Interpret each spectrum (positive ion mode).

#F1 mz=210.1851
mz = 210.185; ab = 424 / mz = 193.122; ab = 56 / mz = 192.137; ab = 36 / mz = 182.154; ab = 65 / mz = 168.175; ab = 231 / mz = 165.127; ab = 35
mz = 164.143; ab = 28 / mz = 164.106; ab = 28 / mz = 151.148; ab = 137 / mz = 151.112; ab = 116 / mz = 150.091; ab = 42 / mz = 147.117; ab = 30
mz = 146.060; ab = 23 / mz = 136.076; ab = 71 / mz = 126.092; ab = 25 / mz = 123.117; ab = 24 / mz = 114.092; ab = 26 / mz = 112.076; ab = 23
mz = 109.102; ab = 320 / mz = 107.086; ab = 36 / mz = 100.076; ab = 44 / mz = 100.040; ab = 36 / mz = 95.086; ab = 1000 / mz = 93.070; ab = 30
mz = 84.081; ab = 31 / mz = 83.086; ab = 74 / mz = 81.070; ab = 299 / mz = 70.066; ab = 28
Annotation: C13H24NO+; most likely C13H23NO as [M+H]+. No structure assigned. Estimated probability 0.81. Retention 571 s.
Possible structures for C13H23NO [M+H]+ (probability): N-[(2E,4E)-undeca-2,4-dienyl]acetamide, CCCCCCC=CC=CCNC(C)=O, p=47% | something else, p=53%
Peaks: 81.070 C6H9+ (C7H15NO lost) | 83.086 C6H11+ (C7H13NO lost) | 95.086 C7H11+ (C6H13NO lost) | 100.076 C5H10NO+ (C8H14 lost) | 109.102 C8H13+ (C5H11NO lost) | 151.112 C10H15O+ (C3H9N lost) | 151.148 C11H19+ (C2H5NO lost) | 168.175 C11H22N+ (C2H2O lost) | 182.154 C11H20NO+ (C2H4 lost) | 210.185 C13H24NO+ precursor

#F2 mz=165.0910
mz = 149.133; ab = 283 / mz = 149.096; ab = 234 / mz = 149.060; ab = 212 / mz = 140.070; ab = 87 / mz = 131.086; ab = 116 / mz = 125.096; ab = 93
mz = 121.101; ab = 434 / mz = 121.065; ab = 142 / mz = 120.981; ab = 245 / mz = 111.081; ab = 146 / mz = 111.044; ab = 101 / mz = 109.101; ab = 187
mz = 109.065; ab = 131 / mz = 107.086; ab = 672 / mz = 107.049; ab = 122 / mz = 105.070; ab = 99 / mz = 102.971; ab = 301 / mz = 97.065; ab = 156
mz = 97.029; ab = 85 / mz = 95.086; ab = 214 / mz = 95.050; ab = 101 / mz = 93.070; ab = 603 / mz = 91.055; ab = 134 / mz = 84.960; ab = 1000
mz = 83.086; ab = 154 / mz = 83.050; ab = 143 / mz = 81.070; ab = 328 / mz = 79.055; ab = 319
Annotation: Composition C10H13O2+; not identified further. Estimated probability 1.00. Retention 586 s.
Possible structures for C10H12O2 [M+H]+ (probability): Eugenol, C=CCc1ccc(O)c(OC)c1, p=7% | 1-phenylethyl acetate, CC(=O)OC(C)c1ccccc1, p=5% | Benzyl propionate, CCC(=O)OCc1ccccc1, p=3% | something else, p=85%
Peaks: 79.055 C6H7+ (C4H6O2 lost) | 81.070 C6H9+ (C4H4O2 lost) | 83.050 C5H7O+ (C5H6O lost) | 83.086 C6H11+ (C4H2O2 lost) | 91.055 C7H7+ (C3H6O2 lost) | 93.070 C7H9+ (C3H4O2 lost) | 95.050 C6H7O+ (C4H6O lost) | 95.086 C7H11+ (C3H2O2 lost) | 97.029 C5H5O2+ (C5H8 lost) | 97.065 C6H9O+ (C4H4O lost) | 105.070 C8H9+ (C2H4O2 lost) | 107.049 C7H7O+ (C3H6O lost) | 107.086 C8H11+ (C2H2O2 lost) | 109.065 C7H9O+ (C3H4O lost) | 109.101 C8H13+ (C2O2 lost) | 111.044 C6H7O2+ (C4H6 lost) | 111.081 C7H11O+ (C3H2O lost) | 121.065 C8H9O+ (C2H4O lost) | 121.101 C9H13+ (CO2 lost) | 149.060 C9H9O2+ (CH4 lost)

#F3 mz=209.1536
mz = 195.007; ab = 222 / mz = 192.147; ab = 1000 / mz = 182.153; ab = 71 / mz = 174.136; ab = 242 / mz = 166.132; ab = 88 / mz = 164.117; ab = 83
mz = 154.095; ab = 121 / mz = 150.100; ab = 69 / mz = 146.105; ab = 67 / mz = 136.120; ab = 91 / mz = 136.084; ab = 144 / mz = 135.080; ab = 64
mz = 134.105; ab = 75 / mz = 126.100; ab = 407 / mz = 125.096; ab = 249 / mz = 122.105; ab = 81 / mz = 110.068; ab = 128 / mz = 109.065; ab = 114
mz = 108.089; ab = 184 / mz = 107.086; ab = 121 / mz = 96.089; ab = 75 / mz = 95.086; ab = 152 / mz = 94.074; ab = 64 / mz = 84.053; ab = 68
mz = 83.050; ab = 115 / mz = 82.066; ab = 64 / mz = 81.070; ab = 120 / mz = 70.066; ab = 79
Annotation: C13H21O2+; most likely C13H20O2 as [M+H]+. No structure assigned. Some main peaks are unassigned, so the spectrum may be mixed. Retention 583 s.

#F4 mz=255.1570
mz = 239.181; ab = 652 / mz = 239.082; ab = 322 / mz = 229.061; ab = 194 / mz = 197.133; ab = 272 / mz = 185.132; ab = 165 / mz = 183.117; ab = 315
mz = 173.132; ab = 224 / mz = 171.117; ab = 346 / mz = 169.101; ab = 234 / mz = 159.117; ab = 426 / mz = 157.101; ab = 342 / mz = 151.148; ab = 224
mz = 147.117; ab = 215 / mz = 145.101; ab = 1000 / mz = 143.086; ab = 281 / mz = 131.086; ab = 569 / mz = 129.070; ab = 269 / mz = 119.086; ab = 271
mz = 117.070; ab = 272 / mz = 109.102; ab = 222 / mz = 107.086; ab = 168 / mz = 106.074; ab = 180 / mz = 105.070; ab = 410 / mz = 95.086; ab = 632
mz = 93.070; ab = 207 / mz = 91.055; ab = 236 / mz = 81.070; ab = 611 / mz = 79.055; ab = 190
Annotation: Formula: undetermined. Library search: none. Retention 581 s.

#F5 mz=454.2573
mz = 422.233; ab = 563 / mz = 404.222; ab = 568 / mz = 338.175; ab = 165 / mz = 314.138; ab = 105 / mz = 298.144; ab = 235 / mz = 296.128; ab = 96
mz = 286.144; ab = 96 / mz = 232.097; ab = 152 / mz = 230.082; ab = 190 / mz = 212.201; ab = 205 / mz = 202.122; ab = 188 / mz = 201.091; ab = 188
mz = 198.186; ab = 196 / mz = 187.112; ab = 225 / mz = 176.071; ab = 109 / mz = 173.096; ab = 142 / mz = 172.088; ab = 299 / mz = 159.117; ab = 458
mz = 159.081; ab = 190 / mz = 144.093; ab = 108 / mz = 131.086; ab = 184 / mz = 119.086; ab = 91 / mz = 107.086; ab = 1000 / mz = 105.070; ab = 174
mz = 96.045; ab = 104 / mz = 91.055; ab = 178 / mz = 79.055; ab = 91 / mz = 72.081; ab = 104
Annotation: Best ion formula, uncertain: C27H36NO5+. Another ion of the same compound would help confirm this. Estimated probability 0.70. Retention 572 s.
Peaks: 72.081 C4H10N+ | 79.055 C6H7+ | 91.055 C7H7+ | 96.045 C5H6NO+ | 105.070 C8H9+ | 107.086 C8H11+ | 119.086 C9H11+ | 131.086 C10H11+ | 144.093 C11H12+• | 159.081 C11H11O+ | 159.117 C12H15+ | 172.088 C12H12O+• | 173.096 C12H13O+ | 176.071 C10H10NO2+ | 187.112 C13H15O+ | 198.186 C12H24NO+ | 201.091 C13H13O2+ | 202.122 C13H16NO+ | 212.201 C13H26NO+ | 230.082 C13H12NO3+ | 232.097 C13H14NO3+ | 286.144 C17H20NO3+ (C10H16O2 lost) | 296.128 C18H18NO3+ (C9H18O2 lost) | 298.144 C18H20NO3+ (C9H16O2 lost) | 338.175 C21H24NO3+ (C6H12O2 lost) | 404.222 C26H30NO3+ (CH6O2 lost) | 422.233 C26H32NO4+ (CH4O lost)

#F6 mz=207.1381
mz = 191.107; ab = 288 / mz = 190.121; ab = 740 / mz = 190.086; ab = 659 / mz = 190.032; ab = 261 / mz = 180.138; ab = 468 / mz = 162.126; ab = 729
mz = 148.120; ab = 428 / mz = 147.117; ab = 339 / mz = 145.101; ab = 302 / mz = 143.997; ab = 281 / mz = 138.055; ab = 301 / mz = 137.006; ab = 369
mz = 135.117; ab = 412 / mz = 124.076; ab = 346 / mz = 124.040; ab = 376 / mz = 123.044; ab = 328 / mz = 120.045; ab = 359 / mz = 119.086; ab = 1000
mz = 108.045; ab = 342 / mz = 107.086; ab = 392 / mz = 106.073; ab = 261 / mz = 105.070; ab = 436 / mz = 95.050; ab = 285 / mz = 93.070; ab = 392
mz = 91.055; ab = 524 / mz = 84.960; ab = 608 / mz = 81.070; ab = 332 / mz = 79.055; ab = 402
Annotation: Neutral losses: C2H4O2 to 147.117. Low-mass fragments fit 145.101 C11H13+, 135.117 C10H15+, 123.044 C7H7O2+, 119.086 C9H11+, 107.086 C8H11+, 105.070 C8H9+, 95.050 C6H7O+, 93.070 C7H9+, 91.055 C7H7+, 81.070 C6H9+, 79.055 C6H7+. Commonly read as 91.055 (benzyl or tropylium), though other structures fit. Formula: undetermined. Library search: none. Retention 579 s.

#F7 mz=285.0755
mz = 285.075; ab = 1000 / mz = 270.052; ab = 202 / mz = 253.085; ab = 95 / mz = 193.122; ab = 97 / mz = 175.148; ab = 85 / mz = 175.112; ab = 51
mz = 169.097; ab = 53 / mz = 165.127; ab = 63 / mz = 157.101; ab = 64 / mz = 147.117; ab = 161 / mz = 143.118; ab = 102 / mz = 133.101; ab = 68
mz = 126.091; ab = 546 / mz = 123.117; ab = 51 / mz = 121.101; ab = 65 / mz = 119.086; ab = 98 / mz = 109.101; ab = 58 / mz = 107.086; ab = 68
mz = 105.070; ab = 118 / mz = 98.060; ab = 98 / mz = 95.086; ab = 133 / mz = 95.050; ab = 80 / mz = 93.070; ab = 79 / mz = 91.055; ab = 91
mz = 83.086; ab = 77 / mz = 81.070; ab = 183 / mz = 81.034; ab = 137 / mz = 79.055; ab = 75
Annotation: Best ion formula, uncertain: C16H13O5+. Retention 575 s.

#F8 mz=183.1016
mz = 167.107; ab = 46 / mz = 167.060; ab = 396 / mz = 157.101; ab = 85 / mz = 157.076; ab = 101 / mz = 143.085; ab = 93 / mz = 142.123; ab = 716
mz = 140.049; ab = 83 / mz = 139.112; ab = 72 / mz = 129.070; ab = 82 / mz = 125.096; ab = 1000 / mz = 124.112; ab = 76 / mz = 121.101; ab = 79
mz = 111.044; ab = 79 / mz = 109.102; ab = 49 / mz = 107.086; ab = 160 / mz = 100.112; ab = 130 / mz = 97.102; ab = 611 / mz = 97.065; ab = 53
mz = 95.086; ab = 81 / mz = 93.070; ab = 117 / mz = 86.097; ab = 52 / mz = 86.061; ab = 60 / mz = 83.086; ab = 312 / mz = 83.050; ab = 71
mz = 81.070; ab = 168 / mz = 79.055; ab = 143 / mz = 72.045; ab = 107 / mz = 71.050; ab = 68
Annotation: C10H15O3+; most likely C10H14O3 as [M+H]+. No structure assigned. Estimated probability 0.81. Retention 574 s.
Peaks: 71.050 C4H7O+ (C6H8O2 lost) | 79.055 C6H7+ (C4H8O3 lost) | 81.070 C6H9+ (C4H6O3 lost) | 83.050 C5H7O+ (C5H8O2 lost) | 83.086 C6H11+ (C4H4O3 lost) | 93.070 C7H9+ (C3H6O3 lost) | 95.086 C7H11+ (C3H4O3 lost) | 97.065 C6H9O+ (C4H6O2 lost) | 97.102 C7H13+ (C3H2O3 lost) | 107.086 C8H11+ (C2H4O3 lost) | 109.102 C8H13+ (C2H2O3 lost) | 111.044 C6H7O2+ (C4H8O lost) | 121.101 C9H13+ (CH2O3 lost) | 125.096 C8H13O+ (C2H2O2 lost) | 129.070 C10H9+ (3 H2O lost) | 139.112 C9H15O+ (CO2 lost)

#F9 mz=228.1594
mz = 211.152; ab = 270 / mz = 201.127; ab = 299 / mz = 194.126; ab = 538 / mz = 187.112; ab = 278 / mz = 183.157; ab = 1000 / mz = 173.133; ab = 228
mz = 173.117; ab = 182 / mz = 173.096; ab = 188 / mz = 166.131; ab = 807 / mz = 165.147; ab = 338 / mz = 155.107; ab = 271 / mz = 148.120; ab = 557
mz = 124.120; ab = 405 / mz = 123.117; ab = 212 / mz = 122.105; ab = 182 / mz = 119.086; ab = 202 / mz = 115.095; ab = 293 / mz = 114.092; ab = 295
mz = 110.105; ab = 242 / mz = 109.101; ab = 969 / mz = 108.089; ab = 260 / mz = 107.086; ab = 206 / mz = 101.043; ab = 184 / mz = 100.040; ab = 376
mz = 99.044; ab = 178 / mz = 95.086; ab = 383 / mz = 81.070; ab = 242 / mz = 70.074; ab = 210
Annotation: Best ion formula, uncertain: C12H22NO3+. Some main peaks are unassigned, so the spectrum may be mixed. Retention 568 s.

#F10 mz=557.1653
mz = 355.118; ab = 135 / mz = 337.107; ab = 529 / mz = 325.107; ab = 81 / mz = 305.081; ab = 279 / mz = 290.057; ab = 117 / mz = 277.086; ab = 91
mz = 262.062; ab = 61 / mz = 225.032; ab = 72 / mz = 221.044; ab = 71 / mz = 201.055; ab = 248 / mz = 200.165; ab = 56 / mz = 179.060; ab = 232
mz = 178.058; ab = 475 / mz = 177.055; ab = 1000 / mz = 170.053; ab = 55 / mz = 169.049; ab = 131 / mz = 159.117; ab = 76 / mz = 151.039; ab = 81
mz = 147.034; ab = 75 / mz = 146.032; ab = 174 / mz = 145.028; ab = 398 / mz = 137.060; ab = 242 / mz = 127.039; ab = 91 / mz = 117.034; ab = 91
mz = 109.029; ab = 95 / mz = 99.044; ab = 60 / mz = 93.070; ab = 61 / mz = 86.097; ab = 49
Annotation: C28H29O12+; most likely C28H28O12 as [M+H]+. No structure assigned. Estimated probability 0.78. Retention 573 s.
Peaks: 93.070 C7H9+ | 99.044 C5H7O2+ | 109.029 C6H5O2+ | 117.034 C8H5O+ | 127.039 C6H7O3+ | 137.060 C8H9O2+ | 145.028 C9H5O2+ | 151.039 C8H7O3+ | 159.117 C12H15+ | 169.049 C8H9O4+ | 177.055 C10H9O3+ | 201.055 C12H9O3+ | 277.086 C18H13O3+ | 290.057 C18H10O4+• | 305.081 C19H13O4+ | 325.107 C19H17O5+ | 337.107 C20H17O5+ | 355.118 C20H19O6+

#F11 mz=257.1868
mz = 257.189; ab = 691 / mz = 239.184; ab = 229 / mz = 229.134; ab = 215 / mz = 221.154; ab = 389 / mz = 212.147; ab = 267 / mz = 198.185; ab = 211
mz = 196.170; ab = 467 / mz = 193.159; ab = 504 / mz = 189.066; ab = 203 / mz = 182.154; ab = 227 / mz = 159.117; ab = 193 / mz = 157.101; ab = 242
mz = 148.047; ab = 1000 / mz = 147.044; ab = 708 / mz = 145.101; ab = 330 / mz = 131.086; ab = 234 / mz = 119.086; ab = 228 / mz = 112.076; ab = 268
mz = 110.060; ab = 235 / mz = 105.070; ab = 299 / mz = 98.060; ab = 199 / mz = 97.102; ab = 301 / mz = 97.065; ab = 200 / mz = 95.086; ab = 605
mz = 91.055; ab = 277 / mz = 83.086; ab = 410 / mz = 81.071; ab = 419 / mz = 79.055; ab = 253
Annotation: Neutral losses: C2H5NO2 to 182.154. Low-mass fragments fit 119.086 C9H11+, 112.076 C6H10NO+, 110.060 C6H8NO+, 105.070 C8H9+, 98.060 C5H8NO+, 97.102 C7H13+, 97.065 C6H9O+, 95.086 C7H11+, 91.055 C7H7+, 83.086 C6H11+, 81.071 C6H9+, 79.055 C6H7+. Commonly read as 91.055 (benzyl or tropylium), though other structures fit. Formula: undetermined. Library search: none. Retention 567 s.

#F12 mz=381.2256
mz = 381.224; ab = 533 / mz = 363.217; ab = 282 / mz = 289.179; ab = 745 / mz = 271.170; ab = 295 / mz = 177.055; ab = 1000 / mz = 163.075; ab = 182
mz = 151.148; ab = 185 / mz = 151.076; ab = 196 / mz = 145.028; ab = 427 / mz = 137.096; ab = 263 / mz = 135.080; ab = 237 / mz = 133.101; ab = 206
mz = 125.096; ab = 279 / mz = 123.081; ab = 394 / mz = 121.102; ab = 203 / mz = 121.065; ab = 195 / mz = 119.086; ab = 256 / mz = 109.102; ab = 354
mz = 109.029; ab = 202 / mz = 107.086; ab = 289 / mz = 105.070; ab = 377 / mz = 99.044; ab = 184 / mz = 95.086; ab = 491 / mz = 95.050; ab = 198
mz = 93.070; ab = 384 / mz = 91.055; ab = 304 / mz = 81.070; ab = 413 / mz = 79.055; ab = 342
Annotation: Low-mass fragments fit 151.148 C11H19+, 137.096 C9H13O+, 135.080 C9H11O+, 133.101 C10H13+, 125.096 C8H13O+, 123.081 C8H11O+, 121.102 C9H13+, 121.065 C8H9O+, 119.086 C9H11+, 109.102 C8H13+, 109.029 C6H5O2+, 107.086 C8H11+, 105.070 C8H9+, 99.044 C5H7O2+, 95.086 C7H11+, 95.050 C6H7O+, 93.070 C7H9+, 91.055 C7H7+, 81.070 C6H9+, 79.055 C6H7+. Commonly read as 91.055 (benzyl or tropylium), though other structures fit. Formula: undetermined. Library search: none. Retention 576 s.

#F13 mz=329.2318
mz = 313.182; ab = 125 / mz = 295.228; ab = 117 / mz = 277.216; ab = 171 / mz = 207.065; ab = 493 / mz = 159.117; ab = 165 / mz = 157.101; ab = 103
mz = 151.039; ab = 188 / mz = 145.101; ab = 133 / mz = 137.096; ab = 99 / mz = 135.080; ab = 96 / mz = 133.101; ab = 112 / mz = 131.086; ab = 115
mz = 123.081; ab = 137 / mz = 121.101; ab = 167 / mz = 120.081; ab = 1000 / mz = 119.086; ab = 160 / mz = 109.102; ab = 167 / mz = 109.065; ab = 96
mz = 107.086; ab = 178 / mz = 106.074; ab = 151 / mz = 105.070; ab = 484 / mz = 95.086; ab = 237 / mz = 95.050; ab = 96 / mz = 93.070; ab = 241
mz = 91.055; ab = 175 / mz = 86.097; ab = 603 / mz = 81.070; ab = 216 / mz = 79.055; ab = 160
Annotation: Low-mass fragments fit 157.101 C12H13+, 137.096 C9H13O+, 133.101 C10H13+, 131.086 C10H11+, 123.081 C8H11O+, 121.101 C9H13+, 120.081 C8H10N+, 119.086 C9H11+, 109.102 C8H13+, 109.065 C7H9O+, 107.086 C8H11+, 105.070 C8H9+, 95.086 C7H11+, 95.050 C6H7O+, 93.070 C7H9+, 91.055 C7H7+, 86.097 C5H12N+, 81.070 C6H9+, 79.055 C6H7+. Commonly read as 120.081 (phenylalanine immonium), 91.055 (benzyl or tropylium), 86.097 (leucine or isoleucine immonium), though other structures fit. Formula: undetermined. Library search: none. Retention 574 s.

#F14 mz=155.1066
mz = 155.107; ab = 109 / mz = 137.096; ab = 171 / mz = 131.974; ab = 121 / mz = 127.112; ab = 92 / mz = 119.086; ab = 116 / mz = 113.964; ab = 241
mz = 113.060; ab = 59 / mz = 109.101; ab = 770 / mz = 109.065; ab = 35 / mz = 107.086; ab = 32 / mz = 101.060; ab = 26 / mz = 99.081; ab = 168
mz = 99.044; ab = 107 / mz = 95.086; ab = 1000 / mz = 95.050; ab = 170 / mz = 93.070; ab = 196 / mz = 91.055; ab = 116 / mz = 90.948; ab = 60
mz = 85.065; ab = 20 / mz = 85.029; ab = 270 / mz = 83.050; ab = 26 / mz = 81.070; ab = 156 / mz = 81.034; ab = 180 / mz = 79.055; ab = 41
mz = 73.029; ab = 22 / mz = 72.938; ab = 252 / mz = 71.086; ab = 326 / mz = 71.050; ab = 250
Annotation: C9H15O2+; most likely C9H14O2 as [M+H]+. No structure assigned. Estimated probability 0.90. Retention 579 s.
Possible structures for C9H14O2 [M+H]+ (probability): 5-pent-1-enyloxolan-2-one, CCCC=CC1CCC(=O)O1, p=7% | 5-(3-methylbut-1-enyl)oxolan-2-one, CC(C)C=CC1CCC(=O)O1, p=4% | something else, p=89%
Peaks: 71.050 C4H7O+ (C5H8O lost) | 71.086 C5H11+ (C4H4O2 lost) | 79.055 C6H7+ (C3H8O2 lost) | 81.034 C5H5O+ (C4H10O lost) | 81.070 C6H9+ (C3H6O2 lost) | 85.029 C4H5O2+ (C5H10 lost) | 91.055 C7H7+ (C2H8O2 lost) | 93.070 C7H9+ (C2H6O2 lost) | 95.050 C6H7O+ (C3H8O lost) | 95.086 C7H11+ (C2H4O2 lost) | 99.044 C5H7O2+ (C4H8 lost) | 99.081 C6H11O+ (C3H4O lost) | 109.101 C8H13+ (CH2O2 lost) | 113.060 C6H9O2+ (C3H6 lost) | 119.086 C9H11+ (2 H2O lost) | 127.112 C8H15O+ (CO lost) | 137.096 C9H13O+ (H2O lost) | 155.107 C9H15O2+ precursor

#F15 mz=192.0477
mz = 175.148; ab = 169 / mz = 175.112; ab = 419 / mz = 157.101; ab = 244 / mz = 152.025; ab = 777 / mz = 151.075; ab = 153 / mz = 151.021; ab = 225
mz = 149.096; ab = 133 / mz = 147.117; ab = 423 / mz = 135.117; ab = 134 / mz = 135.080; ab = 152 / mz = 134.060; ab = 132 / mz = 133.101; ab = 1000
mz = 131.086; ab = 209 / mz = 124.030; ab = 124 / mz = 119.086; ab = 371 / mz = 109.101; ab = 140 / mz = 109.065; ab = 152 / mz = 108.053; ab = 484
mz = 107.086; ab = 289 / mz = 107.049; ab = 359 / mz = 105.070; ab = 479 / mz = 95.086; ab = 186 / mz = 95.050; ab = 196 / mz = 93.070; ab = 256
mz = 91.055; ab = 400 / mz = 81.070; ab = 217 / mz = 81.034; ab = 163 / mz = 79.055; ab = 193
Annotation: Best ion formula, uncertain: C10H10NOS+. Another ion of the same compound would help confirm this. Some main peaks are unassigned, so the spectrum may be mixed. Retention 580 s.

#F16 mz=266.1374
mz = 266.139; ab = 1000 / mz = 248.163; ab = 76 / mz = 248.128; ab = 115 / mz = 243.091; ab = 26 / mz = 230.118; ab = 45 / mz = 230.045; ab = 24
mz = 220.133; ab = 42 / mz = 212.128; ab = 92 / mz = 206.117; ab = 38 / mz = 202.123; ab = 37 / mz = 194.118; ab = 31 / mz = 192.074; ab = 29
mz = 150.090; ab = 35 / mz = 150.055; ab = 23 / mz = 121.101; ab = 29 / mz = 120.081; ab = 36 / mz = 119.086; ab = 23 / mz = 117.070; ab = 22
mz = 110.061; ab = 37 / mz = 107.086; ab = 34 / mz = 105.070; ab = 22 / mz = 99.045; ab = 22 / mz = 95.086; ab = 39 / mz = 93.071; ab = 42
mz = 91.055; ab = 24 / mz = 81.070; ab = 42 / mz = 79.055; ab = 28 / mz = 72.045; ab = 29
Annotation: Neutral losses: H2O to 248.128, CH2O2 to 220.133, C2H4O2 to 206.117, CH2O2 + H2O to 202.123. Low-mass fragments fit 150.055 C8H8NO2+, 121.101 C9H13+, 120.081 C8H10N+, 119.086 C9H11+, 117.070 C9H9+, 110.061 C6H8NO+, 107.086 C8H11+, 105.070 C8H9+, 95.086 C7H11+, 91.055 C7H7+, 81.070 C6H9+, 79.055 C6H7+. Commonly read as 120.081 (phenylalanine immonium), 91.055 (benzyl or tropylium), though other structures fit. Formula: undetermined. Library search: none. Retention 573 s.

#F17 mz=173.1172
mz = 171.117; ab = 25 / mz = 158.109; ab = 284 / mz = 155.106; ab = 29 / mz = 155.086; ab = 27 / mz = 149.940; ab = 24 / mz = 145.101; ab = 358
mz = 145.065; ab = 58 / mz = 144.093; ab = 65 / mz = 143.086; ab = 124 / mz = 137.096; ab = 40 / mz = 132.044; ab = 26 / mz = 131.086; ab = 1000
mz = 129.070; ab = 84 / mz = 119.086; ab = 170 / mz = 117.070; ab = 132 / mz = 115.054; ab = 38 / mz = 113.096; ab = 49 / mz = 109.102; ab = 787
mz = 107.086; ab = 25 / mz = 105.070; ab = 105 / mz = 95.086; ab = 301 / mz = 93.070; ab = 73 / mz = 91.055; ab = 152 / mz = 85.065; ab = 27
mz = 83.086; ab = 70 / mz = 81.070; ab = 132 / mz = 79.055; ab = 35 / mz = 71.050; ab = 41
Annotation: C9H17O3+; most likely C9H16O3 as [M+H]+. No structure assigned. Retention 582 s.

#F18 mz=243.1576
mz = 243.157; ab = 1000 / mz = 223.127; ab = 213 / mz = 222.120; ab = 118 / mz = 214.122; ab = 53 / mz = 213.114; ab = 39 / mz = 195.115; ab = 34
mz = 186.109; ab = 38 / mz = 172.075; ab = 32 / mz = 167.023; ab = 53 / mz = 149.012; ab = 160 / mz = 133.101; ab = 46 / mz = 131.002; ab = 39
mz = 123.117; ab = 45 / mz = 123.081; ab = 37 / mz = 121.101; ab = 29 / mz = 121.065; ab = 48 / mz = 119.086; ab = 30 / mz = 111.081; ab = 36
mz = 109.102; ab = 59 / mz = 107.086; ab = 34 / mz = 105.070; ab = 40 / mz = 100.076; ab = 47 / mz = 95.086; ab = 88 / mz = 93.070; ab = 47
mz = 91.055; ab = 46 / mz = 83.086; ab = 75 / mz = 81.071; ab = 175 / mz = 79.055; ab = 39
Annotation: Low-mass fragments fit 123.117 C9H15+, 123.081 C8H11O+, 121.101 C9H13+, 111.081 C7H11O+, 109.102 C8H13+, 107.086 C8H11+. Formula: undetermined. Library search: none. Retention 571 s.

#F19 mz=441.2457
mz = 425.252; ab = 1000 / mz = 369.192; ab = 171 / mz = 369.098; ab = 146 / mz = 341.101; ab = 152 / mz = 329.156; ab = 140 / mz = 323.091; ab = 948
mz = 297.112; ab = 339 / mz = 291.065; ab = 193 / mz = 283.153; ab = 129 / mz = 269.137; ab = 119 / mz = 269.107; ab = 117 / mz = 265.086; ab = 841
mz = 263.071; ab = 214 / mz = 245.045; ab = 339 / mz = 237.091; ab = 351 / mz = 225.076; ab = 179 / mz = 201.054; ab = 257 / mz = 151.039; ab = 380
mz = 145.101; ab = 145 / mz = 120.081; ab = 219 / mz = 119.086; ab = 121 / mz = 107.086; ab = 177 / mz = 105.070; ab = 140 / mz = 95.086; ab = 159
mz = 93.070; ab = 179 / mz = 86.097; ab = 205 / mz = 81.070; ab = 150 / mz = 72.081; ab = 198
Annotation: Low-mass fragments fit 145.101 C11H13+, 120.081 C8H10N+, 119.086 C9H11+, 107.086 C8H11+, 105.070 C8H9+, 95.086 C7H11+, 93.070 C7H9+, 86.097 C5H12N+, 81.070 C6H9+, 72.081 C4H10N+. Commonly read as 120.081 (phenylalanine immonium), 86.097 (leucine or isoleucine immonium), though other structures fit. Formula: undetermined. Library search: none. Retention 573 s.

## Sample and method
Instrument: Q Exactive
Study design: Streptomyces scabiei 87.22 was grown on three media (modified MYM, YMS and OBA) and extracted with ethyl acetate. Medium-only controls were run alongside cultures to separate strain metabolites from medium background.
Extract: ethyl acetate
Run type: medium control
Medium: OBA agar
Dataset: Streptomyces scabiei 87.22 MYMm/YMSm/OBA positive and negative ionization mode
Keywords: plant pathogen Streptomyces scabiei
